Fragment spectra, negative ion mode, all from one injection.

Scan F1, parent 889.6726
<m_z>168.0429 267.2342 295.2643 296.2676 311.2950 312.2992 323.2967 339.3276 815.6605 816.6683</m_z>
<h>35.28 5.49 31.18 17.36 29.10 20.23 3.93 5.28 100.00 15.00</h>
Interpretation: Best ion formula, uncertain: C49H95NO10P-. What was isolated is the M+1 isotope of that ion. The spectrum may be mixed. Elutes at 17.6 min. Collision energy 30.

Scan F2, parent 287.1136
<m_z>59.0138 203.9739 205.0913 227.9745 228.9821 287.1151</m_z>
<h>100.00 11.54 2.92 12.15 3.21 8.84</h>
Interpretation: Best ion formula, uncertain: C13H19O7-. The spectrum may be mixed. Elutes at 17.6 min. Collision energy 30.
Fragment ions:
- m/z 287.1151 C13H19O7- (precursor)
- m/z 59.0138 C2H3O2-

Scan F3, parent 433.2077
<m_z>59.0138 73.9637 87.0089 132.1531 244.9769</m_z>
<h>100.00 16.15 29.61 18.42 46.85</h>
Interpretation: Best ion formula, uncertain: C20H33O10-. The spectrum may be mixed. Elutes at 17.6 min. Collision energy 30.
Fragment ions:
- m/z 87.0089 C3H3O3-
- m/z 59.0138 C2H3O2-

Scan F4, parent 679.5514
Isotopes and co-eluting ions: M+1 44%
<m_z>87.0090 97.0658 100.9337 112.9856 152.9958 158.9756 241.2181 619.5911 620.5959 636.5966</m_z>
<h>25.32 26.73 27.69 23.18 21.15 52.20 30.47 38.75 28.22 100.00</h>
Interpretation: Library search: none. No formula scored well. Elutes at 17.6 min. Collision energy 30.

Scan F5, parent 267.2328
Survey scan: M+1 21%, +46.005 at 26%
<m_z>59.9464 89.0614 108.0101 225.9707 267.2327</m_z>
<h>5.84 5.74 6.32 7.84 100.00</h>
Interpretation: Best ion formula, uncertain: C17H31O2-. A better scan would help confirm this. Elutes at 17.6 min. Collision energy 30.

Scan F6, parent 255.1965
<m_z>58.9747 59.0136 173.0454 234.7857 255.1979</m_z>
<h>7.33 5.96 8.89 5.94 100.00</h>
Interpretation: Composition C15H27O3-; not identified further. A better scan would help confirm this. The spectrum may be mixed. Elutes at 17.6 min. Collision energy 30.

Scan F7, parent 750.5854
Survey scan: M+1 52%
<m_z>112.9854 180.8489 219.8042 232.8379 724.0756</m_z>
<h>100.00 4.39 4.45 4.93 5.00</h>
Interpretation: Best ion formula, uncertain: C42H81NNaO8-. This ion alone may not settle the call. Elutes at 17.6 min. Collision energy 30.
Fragment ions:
- m/z 112.9854 C2H2NaO4-

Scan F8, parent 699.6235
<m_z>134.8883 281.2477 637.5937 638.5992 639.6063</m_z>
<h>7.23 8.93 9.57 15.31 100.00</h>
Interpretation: Likely inorganic or metal-containing ion. The spectrum may be mixed. Elutes at 17.6 min. Collision energy 30.

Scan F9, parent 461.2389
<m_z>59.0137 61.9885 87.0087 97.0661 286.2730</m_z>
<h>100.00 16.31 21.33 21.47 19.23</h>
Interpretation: Best ion formula, uncertain: C22H37O10-. The spectrum may be mixed. Elutes at 17.6 min. Collision energy 30.
Fragment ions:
- m/z 97.0661 C6H9O-
- m/z 87.0087 C3H3O3-
- m/z 59.0137 C2H3O2-

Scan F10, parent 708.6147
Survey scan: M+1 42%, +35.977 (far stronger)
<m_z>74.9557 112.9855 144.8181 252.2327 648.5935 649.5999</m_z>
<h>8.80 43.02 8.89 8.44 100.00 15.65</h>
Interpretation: A weak lead: Cer 41:2;O3, C41H79NO4, [M+CH3COO]-. A better scan would help confirm this. Elutes at 17.6 min. Collision energy 30.
Fragment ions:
- m/z 648.5935 C41H78NO4- loss of C2H4O2
- m/z 252.2327 C16H30NO-

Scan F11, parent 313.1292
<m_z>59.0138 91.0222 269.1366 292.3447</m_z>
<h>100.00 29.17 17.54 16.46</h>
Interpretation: Best ion formula, uncertain: C15H21O7-. The spectrum may be mixed. Elutes at 17.6 min. Collision energy 30.
Fragment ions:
- m/z 59.0138 C2H3O2-

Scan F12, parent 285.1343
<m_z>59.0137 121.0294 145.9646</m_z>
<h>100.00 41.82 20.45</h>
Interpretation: Best ion formula, uncertain: C14H21O6-. The spectrum may be mixed. Elutes at 17.6 min. Collision energy 30.
Fragment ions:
- m/z 121.0294 C7H5O2-
- m/z 59.0137 C2H3O2-

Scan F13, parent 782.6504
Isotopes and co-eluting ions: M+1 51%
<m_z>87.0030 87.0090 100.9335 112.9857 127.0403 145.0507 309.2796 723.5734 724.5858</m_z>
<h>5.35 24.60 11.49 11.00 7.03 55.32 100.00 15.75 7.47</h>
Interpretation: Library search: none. No formula scored well. Elutes at 17.6 min. Collision energy 30.

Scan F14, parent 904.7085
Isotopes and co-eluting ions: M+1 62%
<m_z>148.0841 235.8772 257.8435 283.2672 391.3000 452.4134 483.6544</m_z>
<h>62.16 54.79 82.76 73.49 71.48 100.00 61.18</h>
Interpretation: Best ion formula, uncertain: C50H98NO12-. Some main peaks are unassigned, so the spectrum may be mixed. Elutes at 17.6 min. Collision energy 30.

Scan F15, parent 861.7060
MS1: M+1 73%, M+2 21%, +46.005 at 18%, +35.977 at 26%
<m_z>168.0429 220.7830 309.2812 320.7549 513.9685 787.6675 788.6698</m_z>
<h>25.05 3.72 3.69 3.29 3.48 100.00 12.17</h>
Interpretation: Composition C48H98N2O8P-; not identified further. Elutes at 17.6 min. Collision energy 30.

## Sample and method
Organism: Caenorhabditis elegans
Instrument: Thermo Orbitrap ID-X Tribrid
Time: day 1 adult
Material: whole worms (day 1 adults)
Genotype: wild type
Method: negative mode lipidomics, C18
Medium: NGM plates with OP50, 51 mM NaCl
Run details: sample source: C.Elegans tissue
Project: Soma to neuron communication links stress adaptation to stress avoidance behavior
